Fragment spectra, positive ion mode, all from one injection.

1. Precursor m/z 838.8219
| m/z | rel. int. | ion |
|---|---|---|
| 68.972 | 13 |  |
| 71.085 | 16 | C5H11+ |
| 85.101 | 31 | C6H13+ |
| 93.933 | 13 |  |
| 178.803 | 14 |  |
| 201.028 | 16 |  |
| 290.800 | 13 |  |
| 345.855 | 14 |  |
| 399.657 | 14 |  |
| 565.554 | 100 | C37H73O3+ |
Annotation: Tentative composition C53H108NO5+.

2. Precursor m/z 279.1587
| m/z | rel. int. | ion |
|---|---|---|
| 57.070 | 21 | C4H9+ |
| 149.023 | 100 | C8H5O3+ (loss of C8H18O) |
| 164.930 | 4 |  |
| 167.033 | 2 |  |
Annotation: [M+H]+ of C16H22O4; a weak lead is Dibutyl phthalate, CCCCOC(=O)c1ccccc1C(=O)OCCCC or something close to it. Class: Benzene and substituted derivatives. Estimated probability 0.55.
Possible structures for C16H22O4 [M+H]+ (probability): Dibutyl phthalate, CCCCOC(=O)c1ccccc1C(=O)OCCCC, p=55%; Diisobutyl phthalate, CC(C)COC(=O)c1ccccc1C(=O)OCC(C)C, p=11%; other, p=34%

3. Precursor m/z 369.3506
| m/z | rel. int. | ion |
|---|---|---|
| 95.085 | 9 | C7H11+ |
| 130.086 | 10 |  |
| 147.116 | 15 | C11H15+ |
| 161.132 | 18 | C12H17+ |
| 204.016 | 11 |  |
| 369.350 | 100 | precursor |
Annotation: Tentative composition C27H45+. A better scan would help confirm this. Estimated probability 0.89.
Possible structures for C27H44 [M+H]+ (probability): CC(C)CCCC(C)C1CCC2C3=C(CCC21C)C1(C)CCCCC1=CC3, p=21%; other, p=79%

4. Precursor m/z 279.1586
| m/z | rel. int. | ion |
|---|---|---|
| 57.070 | 20 | C4H9+ |
| 149.023 | 100 | C8H5O3+ (loss of C8H18O) |
| 164.929 | 5 |  |
| 167.033 | 2 |  |
Annotation: [M+H]+ of C16H22O4; a weak lead is Dibutyl phthalate, CCCCOC(=O)c1ccccc1C(=O)OCCCC or something close to it. Class: Benzene and substituted derivatives. Estimated probability 0.52.
Possible structures for C16H22O4 [M+H]+ (probability): Dibutyl phthalate, CCCCOC(=O)c1ccccc1C(=O)OCCCC, p=52%; Diisobutyl phthalate, CC(C)COC(=O)c1ccccc1C(=O)OCC(C)C, p=15%; other, p=33%

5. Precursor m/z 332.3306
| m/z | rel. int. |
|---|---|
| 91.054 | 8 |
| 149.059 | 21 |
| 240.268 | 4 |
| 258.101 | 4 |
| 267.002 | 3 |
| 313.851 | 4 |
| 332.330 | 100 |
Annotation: Composition C23H42N+; not identified further.

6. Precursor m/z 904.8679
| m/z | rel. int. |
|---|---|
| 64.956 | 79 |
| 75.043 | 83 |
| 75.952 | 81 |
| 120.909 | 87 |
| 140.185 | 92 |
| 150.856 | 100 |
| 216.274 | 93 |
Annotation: Composition C58H114NO5+; not identified further. A better scan would help confirm this. Some main peaks are unassigned, so the spectrum may be mixed.

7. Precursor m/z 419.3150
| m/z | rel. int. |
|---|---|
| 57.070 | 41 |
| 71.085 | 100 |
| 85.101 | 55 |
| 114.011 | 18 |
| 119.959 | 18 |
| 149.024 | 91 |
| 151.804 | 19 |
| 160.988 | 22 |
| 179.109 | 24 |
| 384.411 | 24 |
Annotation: No confident formula. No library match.

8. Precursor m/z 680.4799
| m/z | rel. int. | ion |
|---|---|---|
| 56.062 | 15 |  |
| 116.155 | 17 |  |
| 135.111 | 17 |  |
| 145.102 | 17 |  |
| 217.085 | 19 |  |
| 448.510 | 22 |  |
| 495.267 | 18 |  |
| 551.326 | 58 | C34H48O4P+ (loss of C8H19N) |
| 607.388 | 73 | C38H56O4P+ (loss of C4H11N) |
| 663.454 | 100 | C42H64O4P+ (loss of NH3) |
Annotation: [M+NH4]+ of C42H63O4P; best candidate, uncertain: Tris(2,4-di-tert-butylphenyl)phosphate, CC(C)(C)c1ccc(OP(=O)(Oc2ccc(C(C)(C)C)cc2C(C)(C)C)Oc2ccc(C(C)(C)C)cc2C(C)(C)C)c(C(C)(C)C)c1. Class: Organic phosphoric acids and derivatives. Estimated probability 0.70.
Possible structures for C42H63O4P [M+NH4]+ (probability): Tris(2,4-di-tert-butylphenyl)phosphate, CC(C)(C)c1ccc(OP(=O)(Oc2ccc(C(C)(C)C)cc2C(C)(C)C)Oc2ccc(C(C)(C)C)cc2C(C)(C)C)c(C(C)(C)C)c1, p=70%; tris(3,5-ditert-butylphenyl) phosphate, CC(C)(C)c1cc(OP(=O)(Oc2cc(C(C)(C)C)cc(C(C)(C)C)c2)Oc2cc(C(C)(C)C)cc(C(C)(C)C)c2)cc(C(C)(C)C)c1, p=4%; other, p=26%

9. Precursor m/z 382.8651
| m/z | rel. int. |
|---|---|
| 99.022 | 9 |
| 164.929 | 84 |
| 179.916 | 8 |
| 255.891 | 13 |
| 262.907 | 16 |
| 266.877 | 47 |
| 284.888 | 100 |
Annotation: Reads as inorganic or metal-containing ion. Estimated probability 0.80.

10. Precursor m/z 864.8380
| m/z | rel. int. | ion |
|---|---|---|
| 61.053 | 4 |  |
| 71.085 | 15 | C5H11+ |
| 81.070 | 5 | C6H9+ |
| 85.101 | 13 | C6H13+ |
| 95.085 | 8 | C7H11+ |
| 97.101 | 7 | C7H13+ |
| 111.854 | 4 |  |
| 188.999 | 5 |  |
| 221.207 | 5 |  |
| 239.234 | 6 |  |
| 268.298 | 5 |  |
| 377.922 | 6 |  |
| 551.503 | 34 | C35H67O4+ |
| 565.551 | 23 |  |
| 577.514 | 8 |  |
| 579.448 | 9 |  |
| 579.532 | 100 | C37H71O4+ |
| 591.571 | 40 | C39H75O3+ |
| 607.560 | 18 |  |
| 755.629 | 6 |  |
Annotation: Likely formula C55H106O5 ([M+NH4]+, ion C55H110NO5+). Estimated probability 0.82.

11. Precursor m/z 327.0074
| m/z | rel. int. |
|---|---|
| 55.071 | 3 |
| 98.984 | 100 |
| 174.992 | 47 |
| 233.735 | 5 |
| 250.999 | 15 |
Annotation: Tentative composition C9H19Cl3O4P+. Estimated probability 0.80.
Possible structures for C9H18Cl3O4P [M+H]+ (probability): Tris(2-chloropropyl) phosphate, CC(Cl)COP(=O)(OCC(C)Cl)OCC(C)Cl, p=39%; Tris(1-chloro-2-propyl)phosphate, CC(CCl)OP(=O)(OC(C)CCl)OC(C)CCl, p=17%; bis(1-chloropropan-2-yl) 2-chloropropyl phosphate, CC(Cl)COP(=O)(OC(C)CCl)OC(C)CCl, p=6%; 1-chloropropan-2-yl bis(2-chloropropyl) phosphate, CC(Cl)COP(=O)(OCC(C)Cl)OC(C)CCl, p=4%; Tris(3-chloropropyl) phosphate, O=P(OCCCCl)(OCCCCl)OCCCCl, p=4%; other, p=30%

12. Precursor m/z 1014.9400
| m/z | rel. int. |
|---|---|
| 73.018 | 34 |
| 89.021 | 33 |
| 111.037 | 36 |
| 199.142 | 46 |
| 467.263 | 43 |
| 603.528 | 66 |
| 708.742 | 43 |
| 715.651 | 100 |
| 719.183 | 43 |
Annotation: Tentative composition C65H124NO6+. Some main peaks are unassigned, so the spectrum may be mixed.

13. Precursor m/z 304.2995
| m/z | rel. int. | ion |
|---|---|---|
| 60.967 | 5 |  |
| 91.054 | 7 | C7H7+ |
| 111.116 | 45 | C8H15+ (loss of C13H23N) |
| 199.169 | 14 |  |
| 212.167 | 5 |  |
| 212.236 | 8 | C14H30N+ (loss of C7H8) |
| 259.760 | 5 |  |
| 304.299 | 100 | precursor |
Annotation: Likely formula C21H38N ([M]+, ion C21H38N+). Class: Benzene and substituted derivatives. Estimated probability 0.78.
Possible structures for C21H38N [M]+ (probability): Benzododecinium, CCCCCCCCCCCC[N+](C)(C)Cc1ccccc1, p=28%; other, p=72%

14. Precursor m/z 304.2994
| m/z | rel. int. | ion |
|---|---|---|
| 96.973 | 5 |  |
| 111.116 | 46 | C8H15+ (loss of C13H23N) |
| 164.930 | 14 |  |
| 172.982 | 5 |  |
| 199.169 | 18 |  |
| 304.299 | 100 | precursor |
Annotation: Likely formula C21H38N ([M]+, ion C21H38N+). Class: Benzene and substituted derivatives. A better scan would help confirm this. Estimated probability 0.73.
Possible structures for C21H38N [M]+ (probability): Benzododecinium, CCCCCCCCCCCC[N+](C)(C)Cc1ccccc1, p=25%; other, p=75%

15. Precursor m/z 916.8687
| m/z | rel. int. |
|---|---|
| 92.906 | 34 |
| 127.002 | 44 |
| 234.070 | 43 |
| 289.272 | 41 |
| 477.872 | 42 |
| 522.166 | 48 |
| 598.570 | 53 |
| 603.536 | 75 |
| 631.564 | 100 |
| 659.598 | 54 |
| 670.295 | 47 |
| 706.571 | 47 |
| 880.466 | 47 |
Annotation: Likely formula C59H110O5 ([M+NH4]+, ion C59H114NO5+).

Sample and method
Species: Homo sapiens
Acquired on: Thermo Q Exactive Orbitrap
Genotype: empty vector control
Strain: CWR22res
Material: prostate cancer cells
Extract: butanol-methanol 1:1
Sample: condition: CWR22res_EV; chromatography: Reversed phase; Acquity CSH C18 (100 x 2.1mm, 1.7um)
Study: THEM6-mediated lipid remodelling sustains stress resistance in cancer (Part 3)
